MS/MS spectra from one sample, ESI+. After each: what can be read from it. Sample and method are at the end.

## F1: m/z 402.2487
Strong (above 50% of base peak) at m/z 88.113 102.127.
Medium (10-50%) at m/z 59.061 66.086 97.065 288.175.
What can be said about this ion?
Best ion formula, uncertain: C20H36NO7+. A better scan would help confirm this. (p = 0.71) The spectrum may be mixed. RT = 27.8 min CE 30.

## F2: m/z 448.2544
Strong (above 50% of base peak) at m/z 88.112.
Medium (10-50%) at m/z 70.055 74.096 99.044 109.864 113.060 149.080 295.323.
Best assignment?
Low-mass fragments fit 113.060 C6H9O2+, 99.044 C5H7O2+, 88.112 C5H14N+, 74.096 C4H12N+. No confident formula. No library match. The spectrum may be mixed. RT = 27.8 min CE 30.

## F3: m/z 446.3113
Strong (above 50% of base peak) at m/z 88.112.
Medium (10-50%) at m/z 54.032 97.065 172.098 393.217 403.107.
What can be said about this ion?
Low-mass fragments fit 97.065 C6H9O+, 88.112 C5H14N+. Tentative formulas, best first: C23H44NO7+ (score 0.24, explains 45%). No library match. The spectrum may be mixed. RT = 27.8 min CE 30.

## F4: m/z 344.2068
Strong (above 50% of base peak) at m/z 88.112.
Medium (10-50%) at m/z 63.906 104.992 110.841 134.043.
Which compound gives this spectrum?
Best ion formula, uncertain: C17H30NO6+. A better scan would help confirm this. The spectrum may be mixed. RT = 27.8 min CE 30.

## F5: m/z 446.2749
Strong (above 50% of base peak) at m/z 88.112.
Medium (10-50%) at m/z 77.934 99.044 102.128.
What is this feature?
Best ion formula, uncertain: C22H40NO8+. This ion alone may not settle the call. (p = 0.71) The spectrum may be mixed. RT = 27.8 min CE 30.

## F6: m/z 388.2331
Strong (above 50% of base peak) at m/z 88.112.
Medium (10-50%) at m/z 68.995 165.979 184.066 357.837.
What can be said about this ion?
Best ion formula, uncertain: C19H34NO7+. A better scan would help confirm this. (p = 0.88) The spectrum may be mixed. RT = 27.8 min CE 30.

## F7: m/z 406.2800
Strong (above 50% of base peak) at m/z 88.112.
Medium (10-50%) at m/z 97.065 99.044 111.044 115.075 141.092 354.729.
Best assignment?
Best ion formula, uncertain: C20H40NO7+. A better scan would help confirm this. (p = 0.87) The spectrum may be mixed. RT = 27.8 min CE 30.

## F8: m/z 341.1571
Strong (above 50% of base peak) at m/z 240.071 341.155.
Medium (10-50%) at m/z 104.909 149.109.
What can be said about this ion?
The ion is C15H26NaO7+. This ion alone may not settle the call. Much of the strong signal is not assigned to this ion. The spectrum may be mixed. RT = 27.8 min CE 30.

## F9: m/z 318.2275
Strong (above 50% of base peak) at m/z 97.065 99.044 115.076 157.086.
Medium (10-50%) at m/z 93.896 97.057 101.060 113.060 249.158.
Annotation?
Best ion formula, uncertain: C16H32NO5+. (p = 0.83) The spectrum may be mixed. RT = 27.8 min CE 30.

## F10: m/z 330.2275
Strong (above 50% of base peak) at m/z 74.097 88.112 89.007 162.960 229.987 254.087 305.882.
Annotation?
Fragments: 88.112 C5H14N+, 74.097 C4H12N+. The ion is C17H32NO5+. Much of the strong signal is not assigned to this ion. The spectrum may be mixed. RT = 27.8 min CE 30.

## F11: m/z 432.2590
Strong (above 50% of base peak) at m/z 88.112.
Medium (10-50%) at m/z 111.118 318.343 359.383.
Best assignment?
Best ion formula, uncertain: C21H38NO8+. A better scan would help confirm this. (p = 0.79) The spectrum may be mixed. RT = 27.8 min CE 30.

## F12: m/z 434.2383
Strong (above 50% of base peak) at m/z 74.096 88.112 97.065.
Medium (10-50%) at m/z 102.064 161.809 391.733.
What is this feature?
Best ion formula, uncertain: C20H36NO9+. A better scan would help confirm this. (p = 0.80) The spectrum may be mixed. RT = 27.8 min CE 30.

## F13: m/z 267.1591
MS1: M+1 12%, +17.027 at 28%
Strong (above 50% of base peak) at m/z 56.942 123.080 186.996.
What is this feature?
Best ion formula, uncertain: C15H23O4+. RT = 27.8 min CE 30.

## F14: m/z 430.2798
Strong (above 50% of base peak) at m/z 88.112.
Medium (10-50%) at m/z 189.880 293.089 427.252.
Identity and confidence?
Best ion formula, uncertain: C22H40NO7+. This ion alone may not settle the call. (p = 0.79) The spectrum may be mixed. RT = 27.8 min CE 30.

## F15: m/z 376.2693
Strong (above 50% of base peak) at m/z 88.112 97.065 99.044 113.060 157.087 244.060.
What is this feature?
Fragments: 113.060 C6H9O2+, 99.044 C5H7O2+, 97.065 C6H9O+, 88.112 C5H14N+. Best ion formula, uncertain: C19H38NO6+. (p = 0.51) The spectrum may be mixed. RT = 27.8 min CE 30.

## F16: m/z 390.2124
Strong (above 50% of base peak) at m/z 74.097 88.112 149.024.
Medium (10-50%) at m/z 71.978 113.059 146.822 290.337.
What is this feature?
Best ion formula, uncertain: C18H32NO8+. A better scan would help confirm this. (p = 0.78) The spectrum may be mixed. RT = 27.8 min CE 30.

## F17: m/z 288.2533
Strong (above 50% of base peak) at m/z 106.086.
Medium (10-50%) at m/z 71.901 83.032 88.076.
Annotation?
Fragments: 106.086 C4H12NO2+, 88.076 C4H10NO+. Tentatively Lauryl diethanolamide, CCCCCCCCCCCC(=O)N(CCO)CCO or a related isomer (C16H33NO3, [M+H]+). (p = 0.63) The spectrum may be mixed. RT = 27.8 min CE 30.
Ranked candidates for C16H33NO3 [M+H]+: Lauryl diethanolamide, CCCCCCCCCCCC(=O)N(CCO)CCO: 0.32; not listed: 0.68

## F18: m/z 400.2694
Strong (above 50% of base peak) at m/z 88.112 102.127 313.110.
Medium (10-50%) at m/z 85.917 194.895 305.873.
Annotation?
Best ion formula, uncertain: C21H38NO6+. A better scan would help confirm this. Much of the strong signal is not assigned to this ion. The spectrum may be mixed. RT = 27.8 min CE 30.

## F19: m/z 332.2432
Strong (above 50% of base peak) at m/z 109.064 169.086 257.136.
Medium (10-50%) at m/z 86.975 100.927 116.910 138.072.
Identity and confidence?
Best ion formula, uncertain: C17H34NO5+. A better scan would help confirm this. Much of the strong signal is not assigned to this ion. The spectrum may be mixed. RT = 27.8 min CE 30.

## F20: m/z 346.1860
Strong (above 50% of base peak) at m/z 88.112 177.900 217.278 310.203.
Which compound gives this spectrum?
Best ion formula, uncertain: C16H28NO7+. A better scan would help confirm this. Much of the strong signal is not assigned to this ion. The spectrum may be mixed. RT = 27.8 min CE 30.

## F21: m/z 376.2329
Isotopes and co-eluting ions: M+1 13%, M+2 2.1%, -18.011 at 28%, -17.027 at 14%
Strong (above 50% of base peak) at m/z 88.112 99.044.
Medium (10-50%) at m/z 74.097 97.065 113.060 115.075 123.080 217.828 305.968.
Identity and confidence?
Fragment formulas: 123.080 C8H11O+, 115.075 C6H11O2+, 113.060 C6H9O2+, 99.044 C5H7O2+, 97.065 C6H9O+, 88.112 C5H14N+. Best ion formula, uncertain: C18H34NO7+. (p = 0.67). RT = 27.8 min CE 30.

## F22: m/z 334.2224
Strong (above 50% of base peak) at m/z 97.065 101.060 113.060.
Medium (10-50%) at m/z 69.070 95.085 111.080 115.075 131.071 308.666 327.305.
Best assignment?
Likely formula C16H28O6 ([M+NH4]+, ion C16H32NO6+). (p = 0.74) The spectrum may be mixed. RT = 27.8 min CE 30.

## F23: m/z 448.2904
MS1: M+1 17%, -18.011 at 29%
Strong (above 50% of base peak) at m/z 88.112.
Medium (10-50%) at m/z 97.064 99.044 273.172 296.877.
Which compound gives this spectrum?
The ion is C22H42NO8+. A better scan would help confirm this. (p = 0.91). RT = 27.8 min CE 30.

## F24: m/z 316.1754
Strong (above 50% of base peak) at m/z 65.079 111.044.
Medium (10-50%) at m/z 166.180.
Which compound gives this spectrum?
Best ion formula, uncertain: C15H26NO6+. A better scan would help confirm this. The spectrum may be mixed. RT = 27.8 min CE 30.

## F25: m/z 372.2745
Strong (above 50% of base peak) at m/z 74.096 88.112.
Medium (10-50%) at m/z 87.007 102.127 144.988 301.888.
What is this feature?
Peaks explained: 102.127 C6H16N+, 88.112 C5H14N+, 87.007 C3H3O3+, 74.096 C4H12N+. Best ion formula, uncertain: C20H38NO5+. (p = 0.61) The spectrum may be mixed. RT = 27.8 min CE 30.

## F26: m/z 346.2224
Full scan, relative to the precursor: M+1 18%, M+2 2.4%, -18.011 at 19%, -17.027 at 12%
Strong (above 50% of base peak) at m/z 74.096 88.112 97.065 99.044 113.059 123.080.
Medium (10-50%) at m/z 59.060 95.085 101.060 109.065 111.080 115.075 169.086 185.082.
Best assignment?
Best ion formula, uncertain: C17H32NO6+. A better scan would help confirm this. (p = 0.89). RT = 27.9 min CE 30.

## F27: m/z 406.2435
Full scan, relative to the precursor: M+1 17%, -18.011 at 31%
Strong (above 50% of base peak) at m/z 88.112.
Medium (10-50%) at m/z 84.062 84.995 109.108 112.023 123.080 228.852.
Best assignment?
Best ion formula, uncertain: C19H36NO8+. A better scan would help confirm this. (p = 0.75). RT = 27.9 min CE 30.

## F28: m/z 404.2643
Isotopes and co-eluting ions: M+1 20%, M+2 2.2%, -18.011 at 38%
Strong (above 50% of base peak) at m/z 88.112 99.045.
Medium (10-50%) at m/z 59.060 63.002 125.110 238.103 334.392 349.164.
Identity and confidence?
Best ion formula, uncertain: C20H38NO7+. A better scan would help confirm this. RT = 27.9 min CE 30.

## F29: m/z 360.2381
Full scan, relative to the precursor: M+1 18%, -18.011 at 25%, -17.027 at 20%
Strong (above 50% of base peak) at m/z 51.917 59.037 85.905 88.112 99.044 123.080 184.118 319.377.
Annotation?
The ion is C18H34NO6+. A better scan would help confirm this. (p = 0.90). RT = 27.9 min CE 30.

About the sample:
Species: Caenorhabditis elegans
Mass spectrometer: Thermo Orbitrap ID-X Tribrid
Study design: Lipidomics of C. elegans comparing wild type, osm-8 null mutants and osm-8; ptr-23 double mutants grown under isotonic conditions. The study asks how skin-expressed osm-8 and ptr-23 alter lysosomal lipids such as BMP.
Sample: genotype: osm-8(dr170) ptr-23(dr180) double mutant; material: whole worms (day 1 adults); medium: NGM plates with OP50, 51 mM NaCl; time: day 1 adult; method: positive mode lipidomics, C18
Dataset: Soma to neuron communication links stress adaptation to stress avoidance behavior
